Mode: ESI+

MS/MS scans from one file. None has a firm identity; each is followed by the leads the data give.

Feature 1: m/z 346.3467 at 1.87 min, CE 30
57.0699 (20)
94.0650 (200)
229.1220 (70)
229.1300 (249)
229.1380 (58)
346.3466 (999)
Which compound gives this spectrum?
Low-mass fragments fit 94.0650 C6H8N+, 57.0699 C4H9+.

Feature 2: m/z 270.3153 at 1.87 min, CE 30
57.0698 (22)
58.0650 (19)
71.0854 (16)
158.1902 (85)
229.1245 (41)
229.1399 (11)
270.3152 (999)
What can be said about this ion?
C18H40N+; most likely C18H40N as [M]+. No structure assigned. Estimated probability 0.86.
Structure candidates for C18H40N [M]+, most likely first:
  Dimethyldioctylammonium, CCCCCCCC[N+](C)(C)CCCCCCCC 28%
  other 72%

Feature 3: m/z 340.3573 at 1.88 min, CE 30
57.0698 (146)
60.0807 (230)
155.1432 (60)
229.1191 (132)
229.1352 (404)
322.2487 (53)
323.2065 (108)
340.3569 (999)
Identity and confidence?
Low-mass fragments fit 155.1432 C10H19O+, 60.0807 C3H10N+, 57.0698 C4H9+.

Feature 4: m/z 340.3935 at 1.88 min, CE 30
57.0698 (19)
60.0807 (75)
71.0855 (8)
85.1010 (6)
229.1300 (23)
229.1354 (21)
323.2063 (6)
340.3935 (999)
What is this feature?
Low-mass fragments fit 71.0855 C5H11+, 60.0807 C3H10N+, 57.0698 C4H9+.

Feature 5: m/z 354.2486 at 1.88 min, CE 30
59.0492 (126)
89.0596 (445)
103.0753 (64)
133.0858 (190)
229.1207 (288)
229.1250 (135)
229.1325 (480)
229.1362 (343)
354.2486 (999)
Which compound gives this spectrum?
Low-mass fragments fit 133.0858 C6H13O3+, 89.0596 C4H9O2+, 59.0492 C3H7O+. Possible markers: 133.0858 (polyethylene glycol unit), 89.0596 (polyethylene glycol unit).

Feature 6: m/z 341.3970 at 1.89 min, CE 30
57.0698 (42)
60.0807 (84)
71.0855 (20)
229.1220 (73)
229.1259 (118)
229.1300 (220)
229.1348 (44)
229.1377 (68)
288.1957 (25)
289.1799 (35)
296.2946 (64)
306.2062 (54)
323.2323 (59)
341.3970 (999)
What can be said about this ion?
Low-mass fragments fit 71.0855 C5H11+, 60.0807 C3H10N+, 57.0698 C4H9+.

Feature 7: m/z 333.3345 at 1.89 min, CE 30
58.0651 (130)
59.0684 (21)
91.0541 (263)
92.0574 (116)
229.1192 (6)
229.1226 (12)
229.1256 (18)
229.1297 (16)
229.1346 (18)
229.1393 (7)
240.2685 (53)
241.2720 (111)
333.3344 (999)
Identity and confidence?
Low-mass fragments fit 91.0541 C7H7+, 58.0651 C3H8N+. Possible markers: 91.0541 (benzyl or tropylium).

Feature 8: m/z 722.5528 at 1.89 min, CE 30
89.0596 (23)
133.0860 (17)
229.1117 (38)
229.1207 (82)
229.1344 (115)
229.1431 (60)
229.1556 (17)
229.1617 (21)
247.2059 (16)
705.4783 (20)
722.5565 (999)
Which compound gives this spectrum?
Composition C40H77NNaO8+; not identified further. Another ion of the same compound would help confirm this. Estimated probability 0.98.

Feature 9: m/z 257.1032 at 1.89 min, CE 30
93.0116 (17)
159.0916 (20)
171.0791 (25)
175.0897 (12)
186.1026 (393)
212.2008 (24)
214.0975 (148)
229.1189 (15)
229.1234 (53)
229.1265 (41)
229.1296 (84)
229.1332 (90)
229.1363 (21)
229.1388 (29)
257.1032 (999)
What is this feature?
Mass differences fit HNCO to 214.0975. Low-mass fragments fit 159.0916 C10H11N2+. Formula candidates: C13H13N4O2+, score 0.64. Top candidate: [M+H]+ of C13H12N4O2.

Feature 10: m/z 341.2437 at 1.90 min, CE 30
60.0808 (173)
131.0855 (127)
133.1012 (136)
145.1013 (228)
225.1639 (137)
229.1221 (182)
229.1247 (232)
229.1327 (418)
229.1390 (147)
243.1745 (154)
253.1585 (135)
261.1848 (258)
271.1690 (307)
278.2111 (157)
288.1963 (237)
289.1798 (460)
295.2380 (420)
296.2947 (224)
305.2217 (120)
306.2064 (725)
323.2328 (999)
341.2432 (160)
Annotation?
Mass differences fit H2O to 323.2328, H2O + NH3 to 306.2064, 2 H2O to 305.2217, CH2O2 to 295.2380. Ion formula probably C18H33N2O4+. Estimated probability 0.59.

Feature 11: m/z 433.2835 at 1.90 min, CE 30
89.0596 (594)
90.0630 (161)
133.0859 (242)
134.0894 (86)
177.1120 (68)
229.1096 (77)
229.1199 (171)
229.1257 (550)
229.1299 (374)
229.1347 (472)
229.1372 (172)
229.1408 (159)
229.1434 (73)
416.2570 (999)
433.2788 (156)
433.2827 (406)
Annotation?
Mass differences fit NH3 to 416.2570. Composition C18H42NO10+; not identified further. The selected precursor is its M+1 isotope peak.

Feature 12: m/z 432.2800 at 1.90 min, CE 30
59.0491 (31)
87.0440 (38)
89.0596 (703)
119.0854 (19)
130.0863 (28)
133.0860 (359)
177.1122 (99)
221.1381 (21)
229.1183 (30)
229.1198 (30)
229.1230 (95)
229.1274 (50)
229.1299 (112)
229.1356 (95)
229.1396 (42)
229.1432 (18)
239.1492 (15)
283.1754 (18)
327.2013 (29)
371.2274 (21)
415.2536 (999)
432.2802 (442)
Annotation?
Mass differences fit NH3 to 415.2536. [M+NH4]+ of C18H38O10, probably Nonaethylene glycol, OCCOCCOCCOCCOCCOCCOCCOCCOCCO. Estimated probability 0.84.
Structure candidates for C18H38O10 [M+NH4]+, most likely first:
  Nonaethylene glycol, OCCOCCOCCOCCOCCOCCOCCOCCOCCO 84%
  other 16%

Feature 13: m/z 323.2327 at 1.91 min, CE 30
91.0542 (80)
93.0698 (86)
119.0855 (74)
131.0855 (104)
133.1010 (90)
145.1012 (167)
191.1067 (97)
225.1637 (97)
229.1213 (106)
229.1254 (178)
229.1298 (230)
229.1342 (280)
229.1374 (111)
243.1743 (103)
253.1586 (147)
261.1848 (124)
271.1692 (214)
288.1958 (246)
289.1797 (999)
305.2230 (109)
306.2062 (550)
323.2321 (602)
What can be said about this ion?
Mass differences fit NH3 to 306.2062, H2O to 305.2230, H2O + NH3 to 288.1958. Composition C18H31N2O3+; not identified further. Another ion of the same compound would help confirm this.

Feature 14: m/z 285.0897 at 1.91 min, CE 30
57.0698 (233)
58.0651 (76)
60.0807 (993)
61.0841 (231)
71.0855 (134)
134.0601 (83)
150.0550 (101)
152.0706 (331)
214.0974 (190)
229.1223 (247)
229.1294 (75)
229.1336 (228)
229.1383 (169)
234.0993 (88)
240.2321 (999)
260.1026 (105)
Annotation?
Low-mass fragments fit 152.0706 C8H10NO2+, 60.0807 C3H10N+, 57.0698 C4H9+.

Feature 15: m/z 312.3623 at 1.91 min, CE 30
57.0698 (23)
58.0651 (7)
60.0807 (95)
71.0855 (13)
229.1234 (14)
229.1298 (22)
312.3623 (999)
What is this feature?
Low-mass fragments fit 71.0855 C5H11+, 60.0807 C3H10N+, 57.0698 C4H9+. Formula candidates: C21H46N+, score 0.62.

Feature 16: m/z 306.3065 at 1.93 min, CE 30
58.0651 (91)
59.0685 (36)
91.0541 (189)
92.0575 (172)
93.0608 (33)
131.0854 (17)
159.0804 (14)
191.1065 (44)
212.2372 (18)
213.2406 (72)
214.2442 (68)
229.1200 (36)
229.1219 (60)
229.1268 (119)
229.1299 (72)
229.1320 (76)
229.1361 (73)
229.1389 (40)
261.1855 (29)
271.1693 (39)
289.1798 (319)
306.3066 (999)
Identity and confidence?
Ion formula probably C21H38N+. The selected precursor is its M+2 isotope peak.

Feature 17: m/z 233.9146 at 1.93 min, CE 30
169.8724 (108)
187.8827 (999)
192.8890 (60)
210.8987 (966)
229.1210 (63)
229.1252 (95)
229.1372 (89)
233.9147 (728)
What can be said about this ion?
Likely inorganic or metal-containing ion. Estimated probability 0.80.

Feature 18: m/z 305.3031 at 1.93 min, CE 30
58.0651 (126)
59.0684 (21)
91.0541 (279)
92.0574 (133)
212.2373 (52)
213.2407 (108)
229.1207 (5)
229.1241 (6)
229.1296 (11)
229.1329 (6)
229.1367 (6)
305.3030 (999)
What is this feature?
Benzododecinium, CCCCCCCCCCCC[N+](C)(C)Cc1ccccc1 or a close isomer (C21H38N, [M]+). Class: Benzene and substituted derivatives. The selected precursor is its M+1 isotope peak. Estimated probability 0.90.

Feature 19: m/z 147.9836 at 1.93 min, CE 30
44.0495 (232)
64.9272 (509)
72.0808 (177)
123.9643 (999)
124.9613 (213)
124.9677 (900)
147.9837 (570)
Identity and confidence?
Likely inorganic or metal-containing ion. Estimated probability 0.80.

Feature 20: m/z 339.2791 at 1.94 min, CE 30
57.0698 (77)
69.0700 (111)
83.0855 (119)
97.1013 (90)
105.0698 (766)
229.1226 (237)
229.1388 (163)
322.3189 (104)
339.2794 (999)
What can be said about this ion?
Low-mass fragments fit 105.0698 C8H9+, 83.0855 C6H11+, 69.0700 C5H9+.

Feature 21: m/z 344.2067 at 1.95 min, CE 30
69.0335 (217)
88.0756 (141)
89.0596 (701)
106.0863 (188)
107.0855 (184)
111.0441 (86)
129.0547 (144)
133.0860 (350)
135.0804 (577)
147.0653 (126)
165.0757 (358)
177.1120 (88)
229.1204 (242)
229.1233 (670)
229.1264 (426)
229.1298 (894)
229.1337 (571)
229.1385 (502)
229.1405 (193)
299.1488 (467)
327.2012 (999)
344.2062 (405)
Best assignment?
Mass differences fit C2H7N to 299.1488. Low-mass fragments fit 165.0757 C6H13O5+, 135.0804 C9H11O+, 89.0596 C4H9O2+. Possible markers: 89.0596 (polyethylene glycol unit).

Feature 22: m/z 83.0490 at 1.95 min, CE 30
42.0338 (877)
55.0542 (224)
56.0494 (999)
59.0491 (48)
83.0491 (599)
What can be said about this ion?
Mass differences fit CO to 55.0542. Composition C5H7O+; not identified further. Possibly formed in the source.
